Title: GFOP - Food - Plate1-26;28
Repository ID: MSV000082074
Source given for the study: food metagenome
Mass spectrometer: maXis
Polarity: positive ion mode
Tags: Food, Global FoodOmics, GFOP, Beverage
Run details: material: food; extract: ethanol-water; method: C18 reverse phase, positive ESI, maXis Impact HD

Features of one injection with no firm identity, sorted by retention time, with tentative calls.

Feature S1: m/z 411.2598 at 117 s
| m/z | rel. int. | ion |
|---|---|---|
| 70.066 | 7 | C4H8N+ |
| 72.082 | 3 |  |
| 116.071 | 22 | C5H10NO2+ |
| 117.074 | 2 |  |
| 171.148 | 12 |  |
| 172.155 | 2 |  |
| 199.143 | 3 |  |
| 213.123 | 100 | C10H17N2O3+ (loss of C10H18N2O2) |
| 214.127 | 12 |  |
Likely CC(C)C(N)C(=O)NC(C(=O)N1CCCC1C(=O)N1CCCC1C(=O)O)C(C)C or a close isomer (C20H34N4O5, [M+H]+). Likely class: Polypeptides. Estimated probability 0.76.
Ranked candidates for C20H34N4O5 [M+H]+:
- 76% CC(C)C(N)C(=O)NC(C(=O)N1CCCC1C(=O)N1CCCC1C(=O)O)C(C)C
- 24% not listed

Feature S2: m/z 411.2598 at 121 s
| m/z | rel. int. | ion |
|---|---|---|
| 70.067 | 7 |  |
| 72.083 | 4 |  |
| 116.071 | 15 | C5H10NO2+ |
| 117.075 | 1 |  |
| 171.149 | 9 | C9H19N2O+ |
| 172.151 | 1 |  |
| 199.142 | 1 |  |
| 213.123 | 100 | C10H17N2O3+ (loss of C10H18N2O2) |
| 214.127 | 11 |  |
Likely CC(C)C(N)C(=O)NC(C(=O)N1CCCC1C(=O)N1CCCC1C(=O)O)C(C)C or a close isomer (C20H34N4O5, [M+H]+). Likely class: Polypeptides. Estimated probability 0.76.
Ranked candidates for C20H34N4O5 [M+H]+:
- 76% CC(C)C(N)C(=O)NC(C(=O)N1CCCC1C(=O)N1CCCC1C(=O)O)C(C)C
- 24% not listed

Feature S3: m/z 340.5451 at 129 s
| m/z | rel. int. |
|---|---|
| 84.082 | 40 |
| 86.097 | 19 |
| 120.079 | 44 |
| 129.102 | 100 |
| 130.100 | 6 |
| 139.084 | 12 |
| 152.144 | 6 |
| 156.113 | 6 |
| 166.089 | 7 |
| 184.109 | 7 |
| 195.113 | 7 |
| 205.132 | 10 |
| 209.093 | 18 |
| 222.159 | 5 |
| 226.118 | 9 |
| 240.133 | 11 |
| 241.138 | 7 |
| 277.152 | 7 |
By mass alone: 86.097 C5H12N+.

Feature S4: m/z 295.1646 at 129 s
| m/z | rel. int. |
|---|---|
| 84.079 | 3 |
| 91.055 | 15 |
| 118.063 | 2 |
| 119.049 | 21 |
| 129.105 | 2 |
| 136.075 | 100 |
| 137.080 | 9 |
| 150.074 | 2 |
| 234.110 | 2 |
Ion formula probably C15H23N2O4+. This spectrum alone may not be enough to confirm it.

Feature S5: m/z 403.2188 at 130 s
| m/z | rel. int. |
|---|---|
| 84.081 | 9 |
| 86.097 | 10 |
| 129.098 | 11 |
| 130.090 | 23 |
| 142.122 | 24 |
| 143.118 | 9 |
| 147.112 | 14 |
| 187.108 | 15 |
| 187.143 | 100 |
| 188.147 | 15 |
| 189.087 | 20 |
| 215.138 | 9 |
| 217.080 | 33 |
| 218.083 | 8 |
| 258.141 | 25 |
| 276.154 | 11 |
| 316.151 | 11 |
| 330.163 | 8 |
By mass alone: 86.097 C5H12N+, 84.081 C5H10N+.

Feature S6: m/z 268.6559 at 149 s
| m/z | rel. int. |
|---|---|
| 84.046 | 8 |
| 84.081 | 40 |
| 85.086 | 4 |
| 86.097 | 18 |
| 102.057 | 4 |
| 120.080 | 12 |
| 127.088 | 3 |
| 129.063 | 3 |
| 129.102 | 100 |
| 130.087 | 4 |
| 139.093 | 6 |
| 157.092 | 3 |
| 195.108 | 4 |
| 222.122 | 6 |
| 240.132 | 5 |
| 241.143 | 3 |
Unknown.

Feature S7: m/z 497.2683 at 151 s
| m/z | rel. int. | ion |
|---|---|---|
| 70.067 | 8 |  |
| 127.086 | 30 | C6H11N2O+ |
| 133.061 | 3 |  |
| 155.080 | 45 | C5H9N5O+• |
| 156.083 | 7 |  |
| 213.084 | 6 |  |
| 214.085 | 3 |  |
| 230.111 | 100 |  |
| 231.116 | 9 |  |
| 250.157 | 4 |  |
| 365.210 | 3 |  |
Tentatively CCC(C)C(NC(=O)C1CCCN1C(=O)CN)C(=O)N1CCCC1C(=O)NC(CC(N)=O)C(=O)O or a related isomer (C22H36N6O7, [M+H]+). Likely class: Polypeptides. Estimated probability 0.52.
Ranked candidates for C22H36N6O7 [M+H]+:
- 30% CCC(C)C(NC(=O)C1CCCN1C(=O)CN)C(=O)N1CCCC1C(=O)NC(CC(N)=O)C(=O)O
- 10% CC(C)CC(NC(=O)C1CCCN1C(=O)CN)C(=O)N1CCCC1C(=O)NC(CC(N)=O)C(=O)O (in silico)
- 60% not listed

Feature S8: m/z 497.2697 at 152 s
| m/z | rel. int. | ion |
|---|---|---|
| 70.067 | 8 |  |
| 127.085 | 22 |  |
| 133.060 | 3 |  |
| 155.081 | 51 | C7H11N2O2+ |
| 156.083 | 4 |  |
| 213.085 | 13 |  |
| 214.090 | 4 |  |
| 230.112 | 100 | C7H14N6O3+• |
| 231.116 | 10 |  |
| 250.150 | 4 |  |
Tentatively CCC(C)C(NC(=O)C1CCCN1C(=O)CN)C(=O)N1CCCC1C(=O)NC(CC(N)=O)C(=O)O or a related isomer (C22H36N6O7, [M+H]+). Likely class: Polypeptides. Estimated probability 0.52.
Ranked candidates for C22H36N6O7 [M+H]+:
- 30% CCC(C)C(NC(=O)C1CCCN1C(=O)CN)C(=O)N1CCCC1C(=O)NC(CC(N)=O)C(=O)O
- 10% CC(C)CC(NC(=O)C1CCCN1C(=O)CN)C(=O)N1CCCC1C(=O)NC(CC(N)=O)C(=O)O (in silico)
- 60% not listed

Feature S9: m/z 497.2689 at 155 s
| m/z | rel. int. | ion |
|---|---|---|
| 70.066 | 5 | C4H8N+ |
| 86.099 | 1 |  |
| 127.086 | 18 | C6H11N2O+ |
| 128.091 | 1 |  |
| 133.060 | 7 |  |
| 155.081 | 46 | C7H11N2O2+ |
| 156.082 | 3 |  |
| 211.142 | 1 |  |
| 213.086 | 7 | C9H13N2O4+ |
| 214.087 | 2 |  |
| 230.112 | 100 |  |
| 231.115 | 14 |  |
| 240.169 | 4 |  |
| 250.154 | 2 |  |
| 268.154 | 2 |  |
| 337.220 | 2 |  |
| 365.219 | 2 |  |
| 497.265 | 2 |  |
Tentatively CCC(C)C(NC(=O)C1CCCN1C(=O)CN)C(=O)N1CCCC1C(=O)NC(CC(N)=O)C(=O)O or a related isomer (C22H36N6O7, [M+H]+). Likely class: Polypeptides. Estimated probability 0.52.
Ranked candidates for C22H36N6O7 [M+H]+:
- 30% CCC(C)C(NC(=O)C1CCCN1C(=O)CN)C(=O)N1CCCC1C(=O)NC(CC(N)=O)C(=O)O
- 10% CC(C)CC(NC(=O)C1CCCN1C(=O)CN)C(=O)N1CCCC1C(=O)NC(CC(N)=O)C(=O)O (in silico)
- 60% not listed

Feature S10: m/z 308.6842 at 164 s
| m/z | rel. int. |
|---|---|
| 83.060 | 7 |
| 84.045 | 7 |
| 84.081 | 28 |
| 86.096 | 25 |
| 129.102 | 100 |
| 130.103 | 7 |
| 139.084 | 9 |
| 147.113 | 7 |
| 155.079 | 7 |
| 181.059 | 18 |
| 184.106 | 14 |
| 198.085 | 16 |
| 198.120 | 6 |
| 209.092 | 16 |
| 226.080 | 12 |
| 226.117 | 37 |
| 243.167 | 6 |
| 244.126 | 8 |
By mass alone: 86.096 C5H12N+, 84.081 C5H10N+, 84.045 C4H6NO+, 83.060 C4H7N2+.

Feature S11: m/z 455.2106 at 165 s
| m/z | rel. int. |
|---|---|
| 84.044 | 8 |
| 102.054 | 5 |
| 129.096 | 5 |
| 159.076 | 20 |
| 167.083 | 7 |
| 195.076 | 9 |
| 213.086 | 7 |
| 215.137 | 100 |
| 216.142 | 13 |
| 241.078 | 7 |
By mass alone: 159.076 C6H11N2O3+, 102.054 C4H8NO2+, 84.044 C4H6NO+.

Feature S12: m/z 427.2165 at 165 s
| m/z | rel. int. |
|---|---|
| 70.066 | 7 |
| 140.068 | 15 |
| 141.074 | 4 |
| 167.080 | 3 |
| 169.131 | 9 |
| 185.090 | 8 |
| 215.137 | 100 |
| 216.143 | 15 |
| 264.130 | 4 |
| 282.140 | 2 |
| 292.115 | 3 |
Ion formula C19H31N4O7+; adduct and structure open. A better scan would help confirm this.

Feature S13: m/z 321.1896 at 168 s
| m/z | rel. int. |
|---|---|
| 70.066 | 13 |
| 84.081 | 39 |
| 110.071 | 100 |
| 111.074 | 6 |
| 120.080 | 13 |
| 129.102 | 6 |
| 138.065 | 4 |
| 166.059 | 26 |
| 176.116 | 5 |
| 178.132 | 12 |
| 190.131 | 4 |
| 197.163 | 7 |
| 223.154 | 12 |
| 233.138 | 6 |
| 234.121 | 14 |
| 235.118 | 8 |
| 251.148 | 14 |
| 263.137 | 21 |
By mass alone: 110.071 C5H8N3+, 84.081 C5H10N+.

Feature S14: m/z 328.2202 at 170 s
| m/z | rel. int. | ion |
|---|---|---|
| 70.066 | 7 |  |
| 72.081 | 21 | C4H10N+ |
| 84.082 | 6 |  |
| 86.097 | 42 | C5H12N+ |
| 110.070 | 20 | C5H8N3+ |
| 112.086 | 4 |  |
| 116.070 | 100 | C5H10NO2+ |
| 117.073 | 5 |  |
| 129.102 | 8 | C6H13N2O+ (loss of C10H17NO3) |
| 175.116 | 5 |  |
| 176.118 | 7 | C10H14N3+ (loss of C6H16O4) |
| 185.163 | 54 |  |
| 186.160 | 4 | C9H20N3O+ (loss of C7H10O3) |
| 194.125 | 4 |  |
| 213.162 | 4 |  |
| 229.151 | 9 |  |
| 231.125 | 14 | C14H17NO2+• |
| 309.103 | 8 |  |
Tentatively Leu-Val-Pro, CC(C)CC(N)C(=O)NC(C(=O)N1CCCC1C(=O)O)C(C)C or a related isomer (C16H29N3O4, [M+H]+). Likely class: Carboxylic acids and derivatives. Estimated probability 0.52.
Ranked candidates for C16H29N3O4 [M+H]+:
- 10% Ile-Val-Pro, CCC(C)C(N)C(=O)NC(C(=O)N1CCCC1C(=O)O)C(C)C
- 8% Val-Ile-Pro, CCC(C)C(NC(=O)C(N)C(C)C)C(=O)N1CCCC1C(=O)O
- 6% Leu-Val-Pro, CC(C)CC(N)C(=O)NC(C(=O)N1CCCC1C(=O)O)C(C)C
- 4% Val-Leu-Pro, CC(C)CC(NC(=O)C(N)C(C)C)C(=O)N1CCCC1C(=O)O
- 72% not listed

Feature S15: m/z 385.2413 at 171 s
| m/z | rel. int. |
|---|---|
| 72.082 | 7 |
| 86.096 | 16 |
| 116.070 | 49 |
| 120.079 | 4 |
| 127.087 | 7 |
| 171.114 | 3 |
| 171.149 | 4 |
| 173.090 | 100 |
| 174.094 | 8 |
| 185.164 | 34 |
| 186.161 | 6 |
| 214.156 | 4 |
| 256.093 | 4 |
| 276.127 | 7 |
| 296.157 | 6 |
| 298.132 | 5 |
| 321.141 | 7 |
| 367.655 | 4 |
By mass alone: 127.087 C6H11N2O+, 116.070 C5H10NO2+, 86.096 C5H12N+, 72.082 C4H10N+.

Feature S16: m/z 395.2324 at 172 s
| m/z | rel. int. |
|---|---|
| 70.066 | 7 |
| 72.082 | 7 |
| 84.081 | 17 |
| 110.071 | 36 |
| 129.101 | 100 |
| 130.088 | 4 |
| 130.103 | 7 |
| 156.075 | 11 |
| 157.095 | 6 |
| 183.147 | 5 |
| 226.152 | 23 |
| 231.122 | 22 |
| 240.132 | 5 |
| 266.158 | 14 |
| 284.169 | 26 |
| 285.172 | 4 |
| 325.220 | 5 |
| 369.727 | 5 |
By mass alone: 110.071 C5H8N3+, 84.081 C5H10N+, 72.082 C4H10N+, 70.066 C4H8N+.

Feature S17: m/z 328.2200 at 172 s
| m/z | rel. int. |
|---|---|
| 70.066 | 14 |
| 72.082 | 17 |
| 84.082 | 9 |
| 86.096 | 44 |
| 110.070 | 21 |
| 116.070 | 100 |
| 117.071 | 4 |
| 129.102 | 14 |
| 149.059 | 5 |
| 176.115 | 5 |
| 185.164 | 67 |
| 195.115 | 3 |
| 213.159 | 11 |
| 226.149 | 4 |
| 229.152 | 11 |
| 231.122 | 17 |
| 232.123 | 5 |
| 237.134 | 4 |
By mass alone: 116.070 C5H10NO2+, 86.096 C5H12N+.

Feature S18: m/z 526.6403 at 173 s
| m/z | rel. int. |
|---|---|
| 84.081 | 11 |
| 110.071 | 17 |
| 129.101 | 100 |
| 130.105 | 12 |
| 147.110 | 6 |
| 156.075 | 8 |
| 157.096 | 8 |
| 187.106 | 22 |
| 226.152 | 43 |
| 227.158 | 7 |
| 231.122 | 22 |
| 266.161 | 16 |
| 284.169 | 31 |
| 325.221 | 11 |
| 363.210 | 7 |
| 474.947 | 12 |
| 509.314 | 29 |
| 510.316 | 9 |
By mass alone: 110.071 C5H8N3+, 84.081 C5H10N+.

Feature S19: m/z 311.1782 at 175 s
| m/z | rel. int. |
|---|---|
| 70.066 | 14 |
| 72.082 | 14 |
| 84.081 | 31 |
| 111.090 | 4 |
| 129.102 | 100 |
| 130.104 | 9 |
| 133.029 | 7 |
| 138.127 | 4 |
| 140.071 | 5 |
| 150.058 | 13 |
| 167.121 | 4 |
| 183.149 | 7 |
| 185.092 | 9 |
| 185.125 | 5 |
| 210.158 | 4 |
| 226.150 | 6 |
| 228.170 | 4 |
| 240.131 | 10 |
By mass alone: 84.081 C5H10N+, 72.082 C4H10N+. Candidate ion formulas, none certain: C16H27N2O2S+, score 0.15.

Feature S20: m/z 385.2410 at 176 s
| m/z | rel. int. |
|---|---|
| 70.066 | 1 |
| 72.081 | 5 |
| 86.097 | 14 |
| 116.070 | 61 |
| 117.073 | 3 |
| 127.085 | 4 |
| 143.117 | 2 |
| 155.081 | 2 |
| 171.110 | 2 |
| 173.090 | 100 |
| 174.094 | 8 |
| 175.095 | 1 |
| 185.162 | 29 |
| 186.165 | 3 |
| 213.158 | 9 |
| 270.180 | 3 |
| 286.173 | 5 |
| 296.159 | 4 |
By mass alone: 116.070 C5H10NO2+, 86.097 C5H12N+.

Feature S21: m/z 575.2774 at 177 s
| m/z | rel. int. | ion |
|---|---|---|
| 70.066 | 9 |  |
| 120.080 | 20 | C8H10N+ |
| 216.095 | 6 |  |
| 217.080 | 11 | C6H11N5O4+• |
| 217.131 | 49 |  |
| 218.135 | 7 |  |
| 226.115 | 19 | C5H16N5O5+ |
| 234.107 | 9 |  |
| 245.126 | 34 |  |
| 246.129 | 6 |  |
| 314.132 | 6 | C8H20N5O8+ |
| 323.168 | 6 |  |
| 331.158 | 56 | C8H23N6O8+ |
| 332.160 | 8 |  |
| 428.209 | 100 |  |
| 429.212 | 19 |  |
| 470.235 | 6 |  |
| 575.279 | 33 | precursor |
Likely NC(=O)CCC(NC(=O)C1CCCN1C(=O)C1CCCN1C(=O)C(N)Cc1ccccc1)C(=O)NC(CO)C(=O)O or a close isomer (C27H38N6O8, [M+H]+). Estimated probability 0.76.
Ranked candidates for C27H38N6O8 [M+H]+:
- 76% NC(=O)CCC(NC(=O)C1CCCN1C(=O)C1CCCN1C(=O)C(N)Cc1ccccc1)C(=O)NC(CO)C(=O)O
- 24% not listed

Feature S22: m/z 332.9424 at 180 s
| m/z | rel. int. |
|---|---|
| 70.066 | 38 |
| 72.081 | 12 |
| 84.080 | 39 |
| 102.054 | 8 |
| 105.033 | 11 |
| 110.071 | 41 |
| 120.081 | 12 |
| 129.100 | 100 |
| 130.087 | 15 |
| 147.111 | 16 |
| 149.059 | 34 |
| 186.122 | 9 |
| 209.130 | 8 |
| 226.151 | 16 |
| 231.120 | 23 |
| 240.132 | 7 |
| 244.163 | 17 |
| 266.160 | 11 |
By mass alone: 130.087 C6H12NO2+, 120.081 C8H10N+, 110.071 C5H8N3+, 102.054 C4H8NO2+, 84.080 C5H10N+, 72.081 C4H10N+, 70.066 C4H8N+.

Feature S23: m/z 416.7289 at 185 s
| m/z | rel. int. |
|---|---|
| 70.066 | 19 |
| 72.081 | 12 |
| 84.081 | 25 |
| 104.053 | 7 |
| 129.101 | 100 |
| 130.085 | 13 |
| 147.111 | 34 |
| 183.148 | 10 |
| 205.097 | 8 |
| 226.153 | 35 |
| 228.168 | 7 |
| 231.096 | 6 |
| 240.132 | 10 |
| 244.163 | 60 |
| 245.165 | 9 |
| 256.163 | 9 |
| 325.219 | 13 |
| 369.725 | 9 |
By mass alone: 84.081 C5H10N+, 72.081 C4H10N+, 70.066 C4H8N+.

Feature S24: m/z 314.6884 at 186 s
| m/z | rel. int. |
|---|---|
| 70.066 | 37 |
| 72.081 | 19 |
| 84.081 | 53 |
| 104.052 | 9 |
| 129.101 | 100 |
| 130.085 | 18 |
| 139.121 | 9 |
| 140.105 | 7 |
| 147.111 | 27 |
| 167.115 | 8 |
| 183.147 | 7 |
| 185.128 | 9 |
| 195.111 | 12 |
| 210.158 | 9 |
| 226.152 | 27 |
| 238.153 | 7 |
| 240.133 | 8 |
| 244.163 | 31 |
By mass alone: 84.081 C5H10N+, 72.081 C4H10N+, 70.066 C4H8N+.

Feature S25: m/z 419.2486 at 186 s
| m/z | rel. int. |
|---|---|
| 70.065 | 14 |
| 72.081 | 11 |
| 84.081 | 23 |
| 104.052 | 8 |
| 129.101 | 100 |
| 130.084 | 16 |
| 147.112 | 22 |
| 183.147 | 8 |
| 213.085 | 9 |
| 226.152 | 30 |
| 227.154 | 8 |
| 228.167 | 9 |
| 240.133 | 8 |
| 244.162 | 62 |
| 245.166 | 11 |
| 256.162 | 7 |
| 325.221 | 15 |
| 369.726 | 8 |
By mass alone: 84.081 C5H10N+, 72.081 C4H10N+, 70.065 C4H8N+.
